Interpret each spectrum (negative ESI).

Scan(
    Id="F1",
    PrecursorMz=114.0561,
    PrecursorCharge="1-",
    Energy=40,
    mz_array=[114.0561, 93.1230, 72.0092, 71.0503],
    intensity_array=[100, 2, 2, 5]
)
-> C5H8NO2-; most likely C5H9NO2 as [M-H]-. No structure assigned. Retention time: 12.2 min.
Peaks:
- 71.0503 C4H7O- loss of HNCO
- 72.0092 C2H2NO2- loss of C3H6
- 114.0561 C5H8NO2- precursor

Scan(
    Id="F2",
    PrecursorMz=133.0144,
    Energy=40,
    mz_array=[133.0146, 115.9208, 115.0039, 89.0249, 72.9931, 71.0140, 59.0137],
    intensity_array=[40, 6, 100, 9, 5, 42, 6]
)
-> The ion is C4H5O5-. This scan alone may not settle the call. The spectrum may be mixed. Retention time: 12.2 min.
Peaks:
- 59.0137 C2H3O2- loss of C2H2O3
- 71.0140 C3H3O2- loss of CH2O3
- 72.9931 C2HO3- loss of C2H4O2
- 89.0249 C3H5O3- loss of CO2
- 115.0039 C4H3O4- loss of H2O
- 133.0146 C4H5O5- precursor

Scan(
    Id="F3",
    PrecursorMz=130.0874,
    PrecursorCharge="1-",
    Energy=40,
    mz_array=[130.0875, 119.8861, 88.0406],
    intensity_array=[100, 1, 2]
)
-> The ion is C6H12NO2-. This scan alone may not settle the call. Retention time: 12.4 min.
Peaks:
- 88.0406 C3H6NO2- loss of C3H6
- 130.0875 C6H12NO2- precursor

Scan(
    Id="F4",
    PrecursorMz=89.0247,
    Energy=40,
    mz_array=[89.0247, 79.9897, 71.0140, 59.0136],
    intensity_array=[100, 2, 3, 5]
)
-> Tentative composition C3H5O3-. Retention time: 12.5 min.
Ranked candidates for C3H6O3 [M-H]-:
- cyclopropane-1,1,2-triol, OC1CC1(O)O: 0.28
- Dihydroxyacetone, O=C(CO)CO: 0.09
- 3-hydroxypropionic acid, O=C(O)CCO: 0.08
- not listed: 0.55
Peaks:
- 59.0136 C2H3O2- loss of CH2O
- 71.0140 C3H3O2- loss of H2O
- 89.0247 C3H5O3- precursor

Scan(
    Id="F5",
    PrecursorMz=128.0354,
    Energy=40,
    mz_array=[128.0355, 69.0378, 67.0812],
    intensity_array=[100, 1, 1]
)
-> The ion is C5H6NO3-. This scan alone may not settle the call. Retention time: 12.5 min.

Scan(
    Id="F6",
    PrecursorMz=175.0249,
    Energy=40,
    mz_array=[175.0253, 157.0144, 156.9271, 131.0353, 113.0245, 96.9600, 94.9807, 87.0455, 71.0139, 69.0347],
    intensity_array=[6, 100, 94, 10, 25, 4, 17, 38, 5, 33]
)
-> [M-H]- of C6H8O6, probably Tricarballylic acid, O=C(O)CC(CC(=O)O)C(=O)O. Retention time: 12.6 min.
Ranked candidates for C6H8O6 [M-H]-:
- Tricarballylic acid, O=C(O)CC(CC(=O)O)C(=O)O: 0.83
- 2-(1-hydroxy-2-oxoethyl)butanedioic acid, O=CC(O)C(CC(=O)O)C(=O)O: 0.04
- not listed: 0.13
Peaks:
- 69.0347 C4H5O-
- 71.0139 C3H3O2-
- 87.0455 C4H7O2- loss of C2O4
- 113.0245 C5H5O3- loss of CH2O3
- 131.0353 C5H7O4- loss of CO2
- 157.0144 C6H5O5- loss of H2O
- 175.0253 C6H7O6- precursor

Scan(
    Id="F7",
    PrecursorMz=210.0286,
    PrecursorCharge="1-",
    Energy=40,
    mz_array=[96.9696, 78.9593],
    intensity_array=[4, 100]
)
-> [M-H]- of C4H10N3O5P, probably Phosphocreatine, CN(CC(=O)O)C(=N)NP(=O)(O)O. Likely class: Carboxylic acids and derivatives. Retention time: 12.6 min.
Ranked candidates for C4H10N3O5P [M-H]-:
- Phosphocreatine, CN(CC(=O)O)C(=N)NP(=O)(O)O: 0.75
- not listed: 0.25
Peaks:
- 78.9593 O3P- metaphosphate

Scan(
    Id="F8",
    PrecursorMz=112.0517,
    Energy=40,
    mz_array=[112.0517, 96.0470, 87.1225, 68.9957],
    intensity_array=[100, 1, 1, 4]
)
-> The ion is C4H6N3O-. Retention time: 12.6 min.

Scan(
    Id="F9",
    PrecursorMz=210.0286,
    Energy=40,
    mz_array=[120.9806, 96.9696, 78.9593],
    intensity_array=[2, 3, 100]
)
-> [M-H]- of C4H10N3O5P, probably Phosphocreatine, CN(CC(=O)O)C(=N)NP(=O)(O)O. Retention time: 13.0 min.
Ranked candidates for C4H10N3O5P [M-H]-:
- Phosphocreatine, CN(CC(=O)O)C(=N)NP(=O)(O)O: 0.75
- not listed: 0.25
Peaks:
- 78.9593 O3P- metaphosphate

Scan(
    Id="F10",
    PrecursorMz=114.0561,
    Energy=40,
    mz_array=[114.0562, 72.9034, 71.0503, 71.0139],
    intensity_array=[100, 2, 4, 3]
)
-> C5H8NO2-; most likely C5H9NO2 as [M-H]-. No structure assigned. Retention time: 13.0 min.
Peaks:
- 71.0139 C3H3O2- loss of C2H5N
- 71.0503 C4H7O- loss of HNCO
- 114.0562 C5H8NO2- precursor

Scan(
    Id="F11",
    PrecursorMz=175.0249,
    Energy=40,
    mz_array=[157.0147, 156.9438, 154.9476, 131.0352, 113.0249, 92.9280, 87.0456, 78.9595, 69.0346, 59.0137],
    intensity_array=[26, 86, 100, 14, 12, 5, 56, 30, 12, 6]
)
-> The ion is C6H7O6-. Some main peaks are unassigned, so the spectrum may be mixed. The spectrum may be mixed. Retention time: 13.0 min.

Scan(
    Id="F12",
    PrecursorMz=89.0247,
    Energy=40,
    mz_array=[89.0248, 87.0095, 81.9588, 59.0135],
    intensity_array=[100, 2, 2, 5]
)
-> C3H5O3-; most likely C3H6O3 as [M-H]-. No structure assigned. Retention time: 13.1 min.
Ranked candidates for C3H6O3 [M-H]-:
- Methoxyacetic acid, COCC(=O)O: 0.30
- 3-hydroxypropionic acid, O=C(O)CCO: 0.07
- 2-methyloxirane-2,3-diol, CC1(O)OC1O: 0.06
- Dihydroxyacetone, O=C(CO)CO: 0.04
- not listed: 0.53
Peaks:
- 59.0135 C2H3O2- loss of CH2O
- 89.0248 C3H5O3- precursor

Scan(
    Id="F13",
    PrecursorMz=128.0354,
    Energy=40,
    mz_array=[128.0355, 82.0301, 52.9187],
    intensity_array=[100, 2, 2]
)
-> The ion is C5H6NO3-. This scan alone may not settle the call. Retention time: 13.1 min.
Peaks:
- 82.0301 C4H4NO- loss of CH2O2
- 128.0355 C5H6NO3- precursor

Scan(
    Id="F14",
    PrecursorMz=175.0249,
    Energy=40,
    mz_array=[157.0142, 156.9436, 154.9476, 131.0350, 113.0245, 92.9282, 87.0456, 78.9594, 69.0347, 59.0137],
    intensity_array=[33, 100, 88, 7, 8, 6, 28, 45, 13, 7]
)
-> The ion is C6H7O6-. Some main peaks are unassigned, so the spectrum may be mixed. The spectrum may be mixed. Retention time: 13.2 min.

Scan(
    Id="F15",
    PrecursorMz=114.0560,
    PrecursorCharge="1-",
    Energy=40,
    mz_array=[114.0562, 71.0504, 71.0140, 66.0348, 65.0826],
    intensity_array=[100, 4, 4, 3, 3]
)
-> C5H8NO2-; most likely C5H9NO2 as [M-H]-. No structure assigned. Retention time: 13.4 min.
Ranked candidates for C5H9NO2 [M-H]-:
- 2-hydroxy-3-methylbut-3-enamide, C=C(C)C(O)C(N)=O: 0.14
- not listed: 0.86
Peaks:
- 66.0348 C4H4N- loss of CH4O2
- 71.0140 C3H3O2- loss of C2H5N
- 71.0504 C4H7O- loss of HNCO
- 114.0562 C5H8NO2- precursor

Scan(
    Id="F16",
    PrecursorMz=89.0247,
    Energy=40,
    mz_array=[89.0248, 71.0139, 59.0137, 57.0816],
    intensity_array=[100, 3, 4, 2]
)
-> Tentative composition C3H5O3-. Retention time: 13.7 min.
Ranked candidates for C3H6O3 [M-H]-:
- cyclopropane-1,1,2-triol, OC1CC1(O)O: 0.28
- Dihydroxyacetone, O=C(CO)CO: 0.10
- 2-(hydroxymethyl)oxiran-2-ol, OCC1(O)CO1: 0.10
- not listed: 0.52
Peaks:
- 59.0137 C2H3O2- loss of CH2O
- 71.0139 C3H3O2- loss of H2O
- 89.0248 C3H5O3- precursor

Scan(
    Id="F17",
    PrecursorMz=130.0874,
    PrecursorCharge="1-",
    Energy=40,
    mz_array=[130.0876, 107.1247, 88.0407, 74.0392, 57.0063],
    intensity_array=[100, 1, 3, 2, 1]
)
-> The ion is C6H12NO2-. Retention time: 13.8 min.

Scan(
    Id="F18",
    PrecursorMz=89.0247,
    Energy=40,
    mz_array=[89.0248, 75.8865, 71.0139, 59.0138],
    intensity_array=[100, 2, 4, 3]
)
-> C3H5O3-; most likely C3H6O3 as [M-H]-. No structure assigned. Retention time: 13.9 min.
Ranked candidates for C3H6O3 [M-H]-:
- Glyceraldehyde, O=CC(O)CO: 0.36
- 3-(hydroxymethyl)oxiran-2-ol, OCC1OC1O: 0.11
- 2-(hydroxymethyl)oxiran-2-ol, OCC1(O)CO1: 0.11
- not listed: 0.42
Peaks:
- 59.0138 C2H3O2- loss of CH2O
- 71.0139 C3H3O2- loss of H2O
- 89.0248 C3H5O3- precursor

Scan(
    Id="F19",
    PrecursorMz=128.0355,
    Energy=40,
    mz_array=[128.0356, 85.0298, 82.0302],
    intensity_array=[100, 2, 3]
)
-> The ion is C5H6NO3-. This scan alone may not settle the call. Retention time: 14.1 min.
Peaks:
- 82.0302 C4H4NO- loss of CH2O2
- 85.0298 C4H5O2- loss of HNCO
- 128.0356 C5H6NO3- precursor

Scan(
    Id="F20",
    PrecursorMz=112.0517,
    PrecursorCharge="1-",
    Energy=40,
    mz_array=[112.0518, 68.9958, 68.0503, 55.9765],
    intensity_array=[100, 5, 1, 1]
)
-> C4H6N3O-; most likely C4H7N3O as [M-H]-. No structure assigned. Retention time: 14.2 min.

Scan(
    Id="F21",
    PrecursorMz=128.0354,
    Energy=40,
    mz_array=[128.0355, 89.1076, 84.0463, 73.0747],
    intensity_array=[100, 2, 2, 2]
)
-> Tentative composition C5H6NO3-. Retention time: 14.3 min.

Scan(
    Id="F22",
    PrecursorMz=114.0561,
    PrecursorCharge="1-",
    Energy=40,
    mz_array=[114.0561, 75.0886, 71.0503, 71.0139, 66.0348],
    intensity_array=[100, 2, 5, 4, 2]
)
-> C5H8NO2-; most likely C5H9NO2 as [M-H]-. No structure assigned. Retention time: 14.5 min.
Ranked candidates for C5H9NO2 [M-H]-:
- 2-hydroxy-3-methylbut-3-enamide, C=C(C)C(O)C(N)=O: 0.14
- not listed: 0.86
Peaks:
- 66.0348 C4H4N- loss of CH4O2
- 71.0139 C3H3O2- loss of C2H5N
- 71.0503 C4H7O- loss of HNCO
- 114.0561 C5H8NO2- precursor

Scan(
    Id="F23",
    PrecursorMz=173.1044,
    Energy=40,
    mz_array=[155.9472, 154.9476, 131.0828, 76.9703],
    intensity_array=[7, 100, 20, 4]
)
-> Tentative composition C6H13N4O2-. This scan alone may not settle the call. Some main peaks are unassigned, so the spectrum may be mixed. The spectrum may be mixed. Retention time: 14.5 min.

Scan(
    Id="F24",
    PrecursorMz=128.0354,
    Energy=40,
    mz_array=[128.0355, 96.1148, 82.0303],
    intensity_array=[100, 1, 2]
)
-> The ion is C5H6NO3-. Likely class: Carboxylic acids and derivatives. This scan alone may not settle the call. Retention time: 14.7 min.
Peaks:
- 82.0303 C4H4NO- loss of CH2O2
- 128.0355 C5H6NO3- precursor

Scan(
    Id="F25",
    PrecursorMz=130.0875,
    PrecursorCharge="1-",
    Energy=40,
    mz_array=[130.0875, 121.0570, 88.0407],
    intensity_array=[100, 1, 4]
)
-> The ion is C6H12NO2-. This scan alone may not settle the call. Retention time: 14.8 min.
Peaks:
- 88.0407 C3H6NO2- loss of C3H6
- 130.0875 C6H12NO2- precursor

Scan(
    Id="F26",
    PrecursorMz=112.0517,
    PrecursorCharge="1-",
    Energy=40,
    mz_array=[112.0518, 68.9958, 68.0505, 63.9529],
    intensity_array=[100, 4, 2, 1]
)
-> C4H6N3O-; most likely C4H7N3O as [M-H]-. No structure assigned. Retention time: 14.8 min.

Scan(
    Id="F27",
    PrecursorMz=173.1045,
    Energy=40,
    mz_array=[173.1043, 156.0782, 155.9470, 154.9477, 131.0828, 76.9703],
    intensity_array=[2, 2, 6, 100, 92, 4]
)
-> [M-H]- of C6H14N4O2, probably Arginine, NC(N)=NCCCC(N)C(=O)O. Some main peaks are unassigned, so the spectrum may be mixed. The spectrum may be mixed. Retention time: 14.9 min.

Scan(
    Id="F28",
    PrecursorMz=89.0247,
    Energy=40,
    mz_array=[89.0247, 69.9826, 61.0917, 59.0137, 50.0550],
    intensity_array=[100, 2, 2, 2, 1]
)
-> Tentative composition C3H5O3-. Retention time: 15.0 min.

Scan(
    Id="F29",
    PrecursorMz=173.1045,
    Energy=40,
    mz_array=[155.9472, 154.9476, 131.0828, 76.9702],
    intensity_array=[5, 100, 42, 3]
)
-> [M-H]- of C6H14N4O2, probably Arginine, NC(N)=NCCCC(N)C(=O)O. Some main peaks are unassigned, so the spectrum may be mixed. The spectrum may be mixed. Retention time: 15.1 min.

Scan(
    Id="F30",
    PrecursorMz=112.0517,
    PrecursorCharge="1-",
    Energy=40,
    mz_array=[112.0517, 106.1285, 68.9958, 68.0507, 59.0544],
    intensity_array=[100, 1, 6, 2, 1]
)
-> C4H6N3O-; most likely C4H7N3O as [M-H]-. No structure assigned. Retention time: 15.2 min.

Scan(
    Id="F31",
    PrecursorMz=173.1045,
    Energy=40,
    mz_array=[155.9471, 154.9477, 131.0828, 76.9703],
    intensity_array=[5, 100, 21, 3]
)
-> Tentative composition C6H13N4O2-. This scan alone may not settle the call. Some main peaks are unassigned, so the spectrum may be mixed. The spectrum may be mixed. Retention time: 15.3 min.

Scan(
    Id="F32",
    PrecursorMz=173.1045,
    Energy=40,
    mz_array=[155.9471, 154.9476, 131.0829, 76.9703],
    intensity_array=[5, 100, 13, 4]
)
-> Tentative composition C6H13N4O2-. This scan alone may not settle the call. Some main peaks are unassigned, so the spectrum may be mixed. The spectrum may be mixed. Retention time: 15.5 min.

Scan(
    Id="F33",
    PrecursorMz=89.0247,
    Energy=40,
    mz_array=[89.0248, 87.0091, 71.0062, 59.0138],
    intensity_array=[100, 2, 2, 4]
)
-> Tentative composition C3H5O3-. Retention time: 15.6 min.

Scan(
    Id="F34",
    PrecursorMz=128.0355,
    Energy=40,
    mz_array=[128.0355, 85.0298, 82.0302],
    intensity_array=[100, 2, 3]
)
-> The ion is C5H6NO3-. This scan alone may not settle the call. Retention time: 15.6 min.
Peaks:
- 82.0302 C4H4NO- loss of CH2O2
- 85.0298 C4H5O2- loss of HNCO
- 128.0355 C5H6NO3- precursor

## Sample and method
Sample origin: Mus musculus
Acquired on: Thermo Q Exactive Plus Orbitrap
Preparation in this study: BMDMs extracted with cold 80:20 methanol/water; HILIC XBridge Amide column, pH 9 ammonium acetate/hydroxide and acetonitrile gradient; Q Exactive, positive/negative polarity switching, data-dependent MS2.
Treatment: untreated
Genotype: ApoE knockout
Material: bone marrow-derived macrophages
Sample: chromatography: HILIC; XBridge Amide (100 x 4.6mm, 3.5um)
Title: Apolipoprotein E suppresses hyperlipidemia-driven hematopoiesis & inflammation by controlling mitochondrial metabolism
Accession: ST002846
